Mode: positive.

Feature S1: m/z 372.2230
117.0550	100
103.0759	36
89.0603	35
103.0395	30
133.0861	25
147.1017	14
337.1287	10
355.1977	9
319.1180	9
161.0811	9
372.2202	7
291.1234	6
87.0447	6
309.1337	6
Tentatively COC(=O)COCCOCCOCCOCCOCCOCCO or a related isomer (C15H30O9, [M+NH4]+). Class: Carboxylic acids and derivatives. Observed at 253 s.
Candidates for C15H30O9 [M+NH4]+, with the chance of each: COC(=O)COCCOCCOCCOCCOCCOCCO: 0.17; O=C(O)CCOCCOCCOCCOCCOCCOCCO: 0.04; not listed: 0.79

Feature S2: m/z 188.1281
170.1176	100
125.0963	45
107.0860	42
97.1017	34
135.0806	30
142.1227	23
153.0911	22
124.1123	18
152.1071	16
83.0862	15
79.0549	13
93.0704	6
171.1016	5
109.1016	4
Tentatively 9-amino-9-oxononanoic acid, NC(=O)CCCCCCCC(=O)O (C9H17NO3, [M+H]+). Class: Fatty Acyls. Observed at 253 s.
Candidates for C9H17NO3 [M+H]+, with the chance of each: 9-amino-9-oxononanoic acid, NC(=O)CCCCCCCC(=O)O: 0.53; 8-amino-7-oxononanoic acid, CC(N)C(=O)CCCCCC(=O)O: 0.07; 8-amino-2-methyl-8-oxooctanoic acid, CC(CCCCCC(N)=O)C(=O)O: 0.05; not listed: 0.35

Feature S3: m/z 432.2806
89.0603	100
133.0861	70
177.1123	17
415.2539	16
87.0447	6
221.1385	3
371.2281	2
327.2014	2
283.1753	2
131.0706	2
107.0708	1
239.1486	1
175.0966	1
Main product ions: 177.1123 C8H17O4+, 133.0861 C6H13O3+, 89.0603 C4H9O2+. Likely Nonaethylene glycol, OCCOCCOCCOCCOCCOCCOCCOCCOCCO (C18H38O10, [M+NH4]+). Class: Organooxygen compounds. Observed at 244 s.
Candidates for C18H38O10 [M+NH4]+, with the chance of each: Nonaethylene glycol, OCCOCCOCCOCCOCCOCCOCCOCCOCCO: 0.88; not listed: 0.12

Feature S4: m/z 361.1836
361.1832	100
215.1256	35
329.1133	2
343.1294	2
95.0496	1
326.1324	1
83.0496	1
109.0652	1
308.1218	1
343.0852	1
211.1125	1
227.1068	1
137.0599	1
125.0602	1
Tentative composition C15H30NaO8+. This ion alone may not settle the call. Observed at 247 s.

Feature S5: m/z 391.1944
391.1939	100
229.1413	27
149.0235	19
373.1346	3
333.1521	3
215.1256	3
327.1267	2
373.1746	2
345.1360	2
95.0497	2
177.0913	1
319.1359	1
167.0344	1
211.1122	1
C16H32NaO9+; most likely C16H32O9 as [M+Na]+. No structure assigned. Observed at 247 s.

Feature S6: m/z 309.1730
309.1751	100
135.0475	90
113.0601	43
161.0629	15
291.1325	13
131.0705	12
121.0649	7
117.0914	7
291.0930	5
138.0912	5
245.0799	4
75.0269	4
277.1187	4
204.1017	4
Tentative composition C14H29O5S+. Observed at 213 s.

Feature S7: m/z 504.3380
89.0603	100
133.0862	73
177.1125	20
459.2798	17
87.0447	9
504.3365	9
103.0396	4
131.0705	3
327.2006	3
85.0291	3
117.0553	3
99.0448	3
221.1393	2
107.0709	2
Tentatively CCOCCOCCOCCOCCOCCOCCOCCOCCOCCOCCO (C22H46O11, [M+NH4]+). Class: Organooxygen compounds. Observed at 253 s.
Candidates for C22H46O11 [M+NH4]+, with the chance of each: CCOCCOCCOCCOCCOCCOCCOCCOCCOCCOCCO: 0.63; OCCOCCOCCOCCOCCCCOCCOCCOCCOCCOCCO: 0.03; not listed: 0.34

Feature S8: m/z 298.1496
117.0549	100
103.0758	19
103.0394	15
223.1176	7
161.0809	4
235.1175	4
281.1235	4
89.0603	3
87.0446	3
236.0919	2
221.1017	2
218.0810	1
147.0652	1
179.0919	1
Tentatively COC(=O)COCCOCCOCCOCC(=O)O (C11H20O8, [M+NH4]+). Class: Carboxylic acids and derivatives. Observed at 221 s.
Candidates for C11H20O8 [M+NH4]+, with the chance of each: COC(=O)COCCOCCOCCOCC(=O)O: 0.57; not listed: 0.43

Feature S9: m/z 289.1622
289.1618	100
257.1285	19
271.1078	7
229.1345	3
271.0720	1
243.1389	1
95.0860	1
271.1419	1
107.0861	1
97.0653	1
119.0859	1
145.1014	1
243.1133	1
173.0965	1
Composition C12H26NaO6+; not identified further. This ion alone may not settle the call. Observed at 238 s.

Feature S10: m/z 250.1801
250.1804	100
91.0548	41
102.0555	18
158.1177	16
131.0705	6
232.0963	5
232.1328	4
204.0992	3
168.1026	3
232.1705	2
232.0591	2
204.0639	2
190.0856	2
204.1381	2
Main product ions: 158.1177 C8H16NO2+, 102.0555 C4H8NO2+, 91.0548 C7H7+. Tentatively 6-(1-phenylpropan-2-ylamino)hexanoic acid, CC(Cc1ccccc1)NCCCCCC(=O)O (C15H23NO2, [M+H]+). Observed at 249 s.
Candidates for C15H23NO2 [M+H]+, with the chance of each: 6-(1-phenylpropan-2-ylamino)hexanoic acid, CC(Cc1ccccc1)NCCCCCC(=O)O: 0.52; 4-methyl-2-(1-phenylpropan-2-ylamino)pentanoic acid, CC(C)CC(NC(C)Cc1ccccc1)C(=O)O: 0.05; not listed: 0.43

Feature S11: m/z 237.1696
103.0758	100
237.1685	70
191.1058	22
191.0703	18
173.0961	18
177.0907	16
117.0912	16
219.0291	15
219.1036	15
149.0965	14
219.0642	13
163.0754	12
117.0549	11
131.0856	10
Formula candidates: C11H25O5+, score 0.17. Low-mass fragments fit 117.0912 C6H13O2+, 103.0758 C5H11O2+. Observed at 250 s.

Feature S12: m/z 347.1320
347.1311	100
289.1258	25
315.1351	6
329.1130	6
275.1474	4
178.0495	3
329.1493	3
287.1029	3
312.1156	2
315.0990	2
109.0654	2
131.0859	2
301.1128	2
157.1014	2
Low-mass fragments fit 157.1014 C12H13+, 131.0859 C10H11+, 109.0654 C7H9O+. Observed at 248 s.

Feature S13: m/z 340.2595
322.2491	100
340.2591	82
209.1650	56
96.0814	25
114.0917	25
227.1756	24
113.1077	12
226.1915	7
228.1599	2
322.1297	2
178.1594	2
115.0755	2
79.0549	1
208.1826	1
Fragment formulas: 322.2491 C18H32N3O2+, 227.1756 C12H23N2O2+, 209.1650 C12H21N2O+, 114.0917 C6H12NO+, 113.1077 C6H13N2+, 96.0814 C6H10N+. Likely O=C1CCCCCNC(=O)CCCCCNC(=O)CCCCCN1 (C18H33N3O3, [M+H]+). Class: Lactams. Observed at 234 s.
Candidates for C18H33N3O3 [M+H]+, with the chance of each: O=C1CCCCCNC(=O)CCCCCNC(=O)CCCCCN1: 0.75; not listed: 0.25

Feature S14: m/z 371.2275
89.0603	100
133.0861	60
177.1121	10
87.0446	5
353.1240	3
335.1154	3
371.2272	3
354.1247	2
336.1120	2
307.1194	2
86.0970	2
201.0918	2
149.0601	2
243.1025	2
Main product ions: 177.1121 C8H17O4+, 133.0861 C6H13O3+, 89.0603 C4H9O2+, 87.0446 C4H7O2+. Tentatively Octaethylene glycol, OCCOCCOCCOCCOCCOCCOCCOCCO (C16H34O9, [M+H]+). Observed at 222 s.
Candidates for C16H34O9 [M+H]+, with the chance of each: Octaethylene glycol, OCCOCCOCCOCCOCCOCCOCCOCCO: 0.64; not listed: 0.36

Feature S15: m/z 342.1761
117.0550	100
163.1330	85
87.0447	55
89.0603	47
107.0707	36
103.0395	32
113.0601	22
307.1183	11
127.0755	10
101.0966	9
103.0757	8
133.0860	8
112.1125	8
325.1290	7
C13H28NO9+; most likely C13H24O9 as [M+NH4]+. No structure assigned. A better scan would help confirm this. Observed at 251 s.
Candidates for C13H24O9 [M+NH4]+, with the chance of each: COC(=O)COCCOCCOCCOCCOCC(=O)O: 0.44; not listed: 0.56

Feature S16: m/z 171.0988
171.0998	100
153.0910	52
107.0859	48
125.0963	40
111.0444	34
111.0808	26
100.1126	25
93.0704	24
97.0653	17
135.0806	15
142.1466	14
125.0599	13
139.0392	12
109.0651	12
Tentative composition C5H11N6O+. The call may need more than this one scan. Observed at 232 s.

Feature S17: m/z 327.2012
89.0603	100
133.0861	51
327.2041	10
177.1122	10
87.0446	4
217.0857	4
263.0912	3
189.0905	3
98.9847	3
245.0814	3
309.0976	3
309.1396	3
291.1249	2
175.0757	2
Assigned ions: 133.0861 C6H13O3+, 89.0603 C4H9O2+. Likely heptaethylene glycol, OCCOCCOCCOCCOCCOCCOCCO or a close isomer (C14H30O8, [M+H]+). Observed at 214 s.
Candidates for C14H30O8 [M+H]+, with the chance of each: heptaethylene glycol, OCCOCCOCCOCCOCCOCCOCCO: 0.14; not listed: 0.86

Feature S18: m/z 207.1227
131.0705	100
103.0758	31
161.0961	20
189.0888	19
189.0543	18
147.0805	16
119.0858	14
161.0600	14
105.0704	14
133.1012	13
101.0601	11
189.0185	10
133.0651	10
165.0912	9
Tentative composition C9H19O5+. Observed at 226 s.
Candidates for C9H18O5 [M+H]+, with the chance of each: 2-(2-hydroxypropoxy)propyl 2-hydroxypropanoate, CC(O)COC(C)COC(=O)C(C)O: 0.13; CC(O)COCC(C)OC(=O)C(C)O (in silico): 0.05; not listed: 0.82

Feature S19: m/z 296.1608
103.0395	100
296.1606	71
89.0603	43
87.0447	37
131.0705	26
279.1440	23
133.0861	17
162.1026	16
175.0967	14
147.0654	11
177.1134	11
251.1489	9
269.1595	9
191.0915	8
Formula candidates: C14H22N3O4+, score 0.34. Low-mass fragments fit 133.0861 C6H13O3+, 131.0705 C6H11O3+, 103.0395 C4H7O3+, 89.0603 C4H9O2+, 87.0447 C4H7O2+. Observed at 233 s.

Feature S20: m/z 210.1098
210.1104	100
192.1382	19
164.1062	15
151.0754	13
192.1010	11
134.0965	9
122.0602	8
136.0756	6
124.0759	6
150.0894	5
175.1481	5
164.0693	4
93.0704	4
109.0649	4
Composition C9H17NNaO3+; not identified further. This ion alone may not settle the call. Observed at 256 s.

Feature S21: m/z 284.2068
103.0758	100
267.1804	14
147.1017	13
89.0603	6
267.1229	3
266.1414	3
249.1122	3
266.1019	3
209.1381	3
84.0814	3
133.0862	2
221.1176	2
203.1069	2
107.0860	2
Fragments: 267.1804 C12H27O6+, 103.0758 C5H11O2+. Likely 2,5,8,11,14,17-Hexaoxaoctadecane, COCCOCCOCCOCCOCCOC or a close isomer (C12H26O6, [M+NH4]+). Observed at 244 s.
Candidates for C12H26O6 [M+NH4]+, with the chance of each: 2,5,8,11,14,17-Hexaoxaoctadecane, COCCOCCOCCOCCOCCOC: 0.38; not listed: 0.62

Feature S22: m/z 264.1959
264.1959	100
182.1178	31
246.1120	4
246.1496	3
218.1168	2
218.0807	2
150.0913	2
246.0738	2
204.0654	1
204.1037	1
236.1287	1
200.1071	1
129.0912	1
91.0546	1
Tentative composition C16H26NO2+. Observed at 240 s.

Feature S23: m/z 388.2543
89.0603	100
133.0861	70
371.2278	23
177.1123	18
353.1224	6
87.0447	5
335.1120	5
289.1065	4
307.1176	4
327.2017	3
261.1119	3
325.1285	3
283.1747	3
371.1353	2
Likely Octaethylene glycol, OCCOCCOCCOCCOCCOCCOCCOCCO (C16H34O9, [M+NH4]+). Class: Organooxygen compounds. Observed at 233 s.
Candidates for C16H34O9 [M+NH4]+, with the chance of each: Octaethylene glycol, OCCOCCOCCOCCOCCOCCOCCOCCO: 0.88; not listed: 0.12

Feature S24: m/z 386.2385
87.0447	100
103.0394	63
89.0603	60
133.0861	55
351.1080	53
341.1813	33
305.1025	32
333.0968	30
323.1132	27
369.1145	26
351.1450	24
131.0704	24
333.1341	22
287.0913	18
C16H36NO9+; most likely C16H32O9 as [M+NH4]+. No structure assigned. A better scan would help confirm this. Observed at 211 s.
Candidates for C16H32O9 [M+NH4]+, with the chance of each: CCOC(=O)COCCOCCOCCOCCOCCOCCO: 0.12; not listed: 0.88

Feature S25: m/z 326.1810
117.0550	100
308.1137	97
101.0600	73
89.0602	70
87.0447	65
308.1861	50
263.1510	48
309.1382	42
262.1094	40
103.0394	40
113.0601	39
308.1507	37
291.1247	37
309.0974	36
Low-mass fragments fit 117.0550 C5H9O3+, 103.0394 C4H7O3+, 101.0600 C5H9O2+, 89.0602 C4H9O2+, 87.0447 C4H7O2+. Observed at 219 s.

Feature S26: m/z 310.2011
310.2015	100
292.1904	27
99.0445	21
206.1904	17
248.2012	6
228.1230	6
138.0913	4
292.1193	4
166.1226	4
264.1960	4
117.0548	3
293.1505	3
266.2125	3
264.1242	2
Composition C17H28NO4+; not identified further. Observed at 255 s.

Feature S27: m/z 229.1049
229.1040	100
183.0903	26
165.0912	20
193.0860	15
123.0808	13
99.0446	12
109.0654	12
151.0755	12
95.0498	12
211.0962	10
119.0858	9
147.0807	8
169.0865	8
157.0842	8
Tentative composition C9H18NaO5+. Observed at 238 s.

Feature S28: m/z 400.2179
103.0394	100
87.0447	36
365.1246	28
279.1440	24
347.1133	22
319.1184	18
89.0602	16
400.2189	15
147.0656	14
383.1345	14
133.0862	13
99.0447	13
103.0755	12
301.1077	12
C16H34NO10+; most likely C16H30O10 as [M+NH4]+. No structure assigned. Class: Carboxylic acids and derivatives. Observed at 217 s.
Candidates for C16H30O10 [M+NH4]+, with the chance of each: CCOC(=O)COCCOCCOCCOCCOCCOCC(=O)O (in silico): 0.14; COC(=O)CCOCCOCCOCCOCCOCCOCC(=O)O: 0.05; not listed: 0.81

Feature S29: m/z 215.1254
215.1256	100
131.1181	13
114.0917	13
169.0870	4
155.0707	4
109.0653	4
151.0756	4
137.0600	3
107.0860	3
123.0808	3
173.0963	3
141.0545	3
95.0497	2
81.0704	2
Composition C9H20NaO4+; not identified further. This ion alone may not settle the call. Observed at 233 s.

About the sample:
Source given for the study: environmental samples
Instrument: Q Exactive
Preparation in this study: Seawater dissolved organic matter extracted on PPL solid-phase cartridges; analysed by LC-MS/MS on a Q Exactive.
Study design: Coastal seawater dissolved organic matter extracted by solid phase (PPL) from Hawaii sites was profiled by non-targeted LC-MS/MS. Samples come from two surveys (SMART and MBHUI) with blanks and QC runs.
Extract: PPL solid phase extraction
Material: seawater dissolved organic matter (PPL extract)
Setting: coastal survey (SMART)
Project: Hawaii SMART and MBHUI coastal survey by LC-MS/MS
Tags: DOM, Hawaii, Non-targeted LC-MS/MS
